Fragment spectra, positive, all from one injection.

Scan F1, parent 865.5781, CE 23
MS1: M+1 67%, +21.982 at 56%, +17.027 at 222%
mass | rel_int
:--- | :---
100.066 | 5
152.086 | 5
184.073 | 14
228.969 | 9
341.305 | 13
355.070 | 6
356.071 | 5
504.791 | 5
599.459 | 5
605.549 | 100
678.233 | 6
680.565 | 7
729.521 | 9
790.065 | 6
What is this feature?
Ion C45H86O13P+, likely [M+H]+ of C45H85O13P; structure open. (p = 0.78). Retention 422 s.
Peak formulas, by exact mass: 729.521 = C44H74O6P+ | 605.549 = C39H73O4+ | 341.305 = C21H41O3+ | 184.073 = C9H12O4+•

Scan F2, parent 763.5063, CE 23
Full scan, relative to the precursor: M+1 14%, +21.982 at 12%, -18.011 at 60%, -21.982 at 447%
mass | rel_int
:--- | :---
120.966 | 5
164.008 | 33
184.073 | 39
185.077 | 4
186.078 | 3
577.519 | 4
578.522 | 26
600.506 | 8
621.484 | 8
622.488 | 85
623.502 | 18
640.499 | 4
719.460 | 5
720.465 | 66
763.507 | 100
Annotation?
Composition C41H74NNaO8P+; not identified further. The selected precursor is its M+1 isotope peak. Retention 428 s.

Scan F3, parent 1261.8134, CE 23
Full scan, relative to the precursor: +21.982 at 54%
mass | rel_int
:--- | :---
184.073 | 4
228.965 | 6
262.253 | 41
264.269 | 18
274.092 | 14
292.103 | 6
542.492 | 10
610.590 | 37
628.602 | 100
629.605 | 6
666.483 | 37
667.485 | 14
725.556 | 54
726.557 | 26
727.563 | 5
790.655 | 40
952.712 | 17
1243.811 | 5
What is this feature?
Composition C65H117N2O21+; not identified further. Much of the strong signal is not assigned to this ion. Retention 408 s.

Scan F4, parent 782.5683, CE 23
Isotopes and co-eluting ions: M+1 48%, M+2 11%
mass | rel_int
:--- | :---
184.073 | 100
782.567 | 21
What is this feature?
Ion C44H81NO8P+, likely [M+H]+ of C44H80NO8P; structure open. (p = 0.89). Retention 433 s.
Peak formulas, by exact mass: 782.567 = C44H81NO8P+ precursor | 184.073 = C5H15NO4P+

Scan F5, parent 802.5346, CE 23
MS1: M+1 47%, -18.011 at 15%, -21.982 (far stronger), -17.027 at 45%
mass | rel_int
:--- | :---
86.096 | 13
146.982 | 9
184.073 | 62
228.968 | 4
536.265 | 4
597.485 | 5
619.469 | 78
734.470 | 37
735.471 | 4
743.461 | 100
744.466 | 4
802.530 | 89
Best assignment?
Losses from the precursor: C3H9N to 743.461. No confident formula. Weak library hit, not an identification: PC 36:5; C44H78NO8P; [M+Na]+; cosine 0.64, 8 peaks. Retention 419 s.

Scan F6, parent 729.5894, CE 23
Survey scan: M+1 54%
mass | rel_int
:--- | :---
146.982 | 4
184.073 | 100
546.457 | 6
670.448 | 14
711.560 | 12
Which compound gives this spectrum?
[M+H]+ of SM 36:2;O2, C41H81N2O6P. A better scan would help confirm this. (p = 0.93). Retention 414 s.
Peak formulas, by exact mass: 184.073 = C5H15NO4P+

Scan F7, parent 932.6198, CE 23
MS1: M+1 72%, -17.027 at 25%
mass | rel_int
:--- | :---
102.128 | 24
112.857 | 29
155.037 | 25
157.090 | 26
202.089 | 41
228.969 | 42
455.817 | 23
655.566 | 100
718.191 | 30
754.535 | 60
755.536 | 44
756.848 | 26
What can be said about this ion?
Best ion formula, uncertain: C49H91NO13P+. A better scan would help confirm this. (p = 0.72). Retention 426 s.
Peak formulas, by exact mass: 755.536 = C46H76O6P+ | 655.566 = C43H75O4+

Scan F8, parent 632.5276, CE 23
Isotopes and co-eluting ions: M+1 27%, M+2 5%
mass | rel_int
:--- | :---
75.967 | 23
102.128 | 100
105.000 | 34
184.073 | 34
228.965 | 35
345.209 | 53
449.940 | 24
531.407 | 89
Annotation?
Candidate ion formulas, none certain: C36H74NO5S+ (score 0.15, explains 71%). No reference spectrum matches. Retention 403 s.

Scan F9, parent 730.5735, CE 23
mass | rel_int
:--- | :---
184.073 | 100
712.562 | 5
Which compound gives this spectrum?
Best ion formula, uncertain: C41H81NO7P+. The spectrum may be mixed. Retention 408 s.
Peak formulas, by exact mass: 712.562 = C41H79NO6P+ (H2O lost) | 184.073 = C5H15NO4P+

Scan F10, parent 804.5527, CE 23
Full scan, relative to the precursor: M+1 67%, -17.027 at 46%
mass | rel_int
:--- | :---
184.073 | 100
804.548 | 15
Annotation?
Ion C46H79NO8P+, likely [M+H]+ of C46H78NO8P; structure open. Likely class: Glycerophospholipids. (p = 0.89). Retention 406 s.
Peak formulas, by exact mass: 804.548 = C46H79NO8P+ precursor | 184.073 = C5H15NO4P+

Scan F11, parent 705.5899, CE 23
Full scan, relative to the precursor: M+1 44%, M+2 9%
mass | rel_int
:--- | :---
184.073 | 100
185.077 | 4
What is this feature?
Composition C39H82N2O6P+; not identified further. Likely class: Sphingolipids. (p = 1.00). Retention 424 s.
Peak formulas, by exact mass: 184.073 = C5H15NO4P+

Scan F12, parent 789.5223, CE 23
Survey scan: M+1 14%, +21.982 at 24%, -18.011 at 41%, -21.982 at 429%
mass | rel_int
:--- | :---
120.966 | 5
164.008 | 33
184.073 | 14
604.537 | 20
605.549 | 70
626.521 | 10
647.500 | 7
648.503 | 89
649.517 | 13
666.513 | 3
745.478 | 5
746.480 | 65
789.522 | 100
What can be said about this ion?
Best ion formula, uncertain: C43H76NNaO8P+. The selected precursor is its M+1 isotope peak. Retention 434 s.

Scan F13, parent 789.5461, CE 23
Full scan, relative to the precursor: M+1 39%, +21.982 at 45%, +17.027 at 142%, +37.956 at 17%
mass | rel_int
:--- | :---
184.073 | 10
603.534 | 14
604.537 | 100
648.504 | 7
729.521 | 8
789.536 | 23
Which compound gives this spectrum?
Composition C42H79NO10P+; not identified further. The selected precursor is its M+1 isotope peak. Retention 416 s.

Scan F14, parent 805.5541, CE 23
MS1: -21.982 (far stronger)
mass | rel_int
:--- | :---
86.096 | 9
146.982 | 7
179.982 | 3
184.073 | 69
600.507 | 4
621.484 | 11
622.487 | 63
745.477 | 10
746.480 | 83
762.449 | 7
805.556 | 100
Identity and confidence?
Composition C44H80NNaO8P+; not identified further. The selected precursor is its M+1 isotope peak. (p = 0.97). Retention 433 s.

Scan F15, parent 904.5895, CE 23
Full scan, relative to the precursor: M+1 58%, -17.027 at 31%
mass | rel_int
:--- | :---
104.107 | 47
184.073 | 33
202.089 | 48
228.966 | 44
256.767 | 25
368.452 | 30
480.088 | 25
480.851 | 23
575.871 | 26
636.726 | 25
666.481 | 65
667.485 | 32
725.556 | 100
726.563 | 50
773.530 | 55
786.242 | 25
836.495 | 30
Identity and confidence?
Composition C47H87NO13P+; not identified further. A better scan would help confirm this. Retention 409 s.

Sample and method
Species: Homo sapiens
Mass spectrometer: Thermo Orbitrap Exploris 240
Run details: time: 72 hours post infection; material: cultured fibroblast cells; strain: HFF-hTERT fibroblasts; treatment: mock infection; chromatography: Reversed phase; Phenomenex Kinetex C18 (100 x 2.1mm,2.6um)
Study: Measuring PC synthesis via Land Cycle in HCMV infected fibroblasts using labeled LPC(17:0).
